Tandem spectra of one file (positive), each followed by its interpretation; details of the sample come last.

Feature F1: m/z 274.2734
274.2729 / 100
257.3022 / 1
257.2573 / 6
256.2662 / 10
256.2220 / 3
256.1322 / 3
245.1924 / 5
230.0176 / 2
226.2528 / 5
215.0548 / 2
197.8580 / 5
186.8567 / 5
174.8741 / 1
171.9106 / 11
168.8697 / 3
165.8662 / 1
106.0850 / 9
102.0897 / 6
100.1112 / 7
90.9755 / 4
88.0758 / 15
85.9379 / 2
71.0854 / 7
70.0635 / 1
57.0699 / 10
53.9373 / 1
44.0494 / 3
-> Tentatively Lauryldiethanolamine, CCCCCCCCCCCCN(CCO)CCO or a related isomer (C16H35NO2, [M+H]+).

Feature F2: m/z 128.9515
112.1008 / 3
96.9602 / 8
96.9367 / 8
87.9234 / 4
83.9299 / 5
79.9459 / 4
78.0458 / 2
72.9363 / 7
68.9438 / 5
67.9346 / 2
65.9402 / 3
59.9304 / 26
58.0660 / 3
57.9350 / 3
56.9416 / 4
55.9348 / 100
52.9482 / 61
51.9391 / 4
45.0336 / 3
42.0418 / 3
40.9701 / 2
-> Likely inorganic or metal-containing ion.

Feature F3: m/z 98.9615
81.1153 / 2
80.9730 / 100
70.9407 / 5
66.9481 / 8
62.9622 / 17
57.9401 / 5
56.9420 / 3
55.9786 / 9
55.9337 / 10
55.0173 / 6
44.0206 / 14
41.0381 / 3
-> Likely inorganic or metal-containing ion.

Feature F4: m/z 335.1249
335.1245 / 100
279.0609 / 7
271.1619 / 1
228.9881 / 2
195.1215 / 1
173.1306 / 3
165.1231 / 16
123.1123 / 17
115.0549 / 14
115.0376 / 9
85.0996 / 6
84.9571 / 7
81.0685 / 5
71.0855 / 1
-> Mass differences fit C4H8 to 279.0609. By mass alone: 115.0549 C9H7+, 71.0855 C5H11+.

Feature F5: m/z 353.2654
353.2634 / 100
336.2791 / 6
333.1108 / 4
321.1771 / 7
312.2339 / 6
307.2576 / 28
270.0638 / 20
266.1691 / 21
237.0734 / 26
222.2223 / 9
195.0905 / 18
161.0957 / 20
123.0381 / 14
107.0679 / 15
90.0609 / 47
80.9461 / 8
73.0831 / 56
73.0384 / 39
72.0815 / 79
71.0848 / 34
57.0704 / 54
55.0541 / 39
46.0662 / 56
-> By mass alone: 72.0815 C4H10N+, 71.0848 C5H11+, 57.0704 C4H9+, 55.0541 C4H7+.

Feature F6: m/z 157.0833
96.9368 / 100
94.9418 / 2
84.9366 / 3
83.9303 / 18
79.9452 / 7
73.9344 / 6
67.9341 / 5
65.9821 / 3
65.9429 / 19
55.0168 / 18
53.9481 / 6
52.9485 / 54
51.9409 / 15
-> Likely inorganic or metal-containing ion.

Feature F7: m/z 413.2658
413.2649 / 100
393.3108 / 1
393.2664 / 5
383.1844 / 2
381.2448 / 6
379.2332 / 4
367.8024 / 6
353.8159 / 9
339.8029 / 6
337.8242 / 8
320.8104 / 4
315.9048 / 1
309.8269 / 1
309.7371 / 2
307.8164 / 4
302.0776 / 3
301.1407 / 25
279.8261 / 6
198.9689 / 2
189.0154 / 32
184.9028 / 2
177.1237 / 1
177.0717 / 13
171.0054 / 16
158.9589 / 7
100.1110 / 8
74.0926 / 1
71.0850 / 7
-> Tentatively Diisooctyl phthalate, CC(C)CCCCCOC(=O)c1ccccc1C(=O)OCCCCCC(C)C or a related isomer (C24H38O4, [M+Na]+).

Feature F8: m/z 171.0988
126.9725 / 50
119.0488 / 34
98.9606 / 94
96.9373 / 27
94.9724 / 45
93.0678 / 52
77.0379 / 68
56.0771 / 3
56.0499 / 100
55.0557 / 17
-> Unassigned.

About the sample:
Organism or sample type: Homo sapiens
Mass spectrometer: 6545 Q-TOF LC/MS
Data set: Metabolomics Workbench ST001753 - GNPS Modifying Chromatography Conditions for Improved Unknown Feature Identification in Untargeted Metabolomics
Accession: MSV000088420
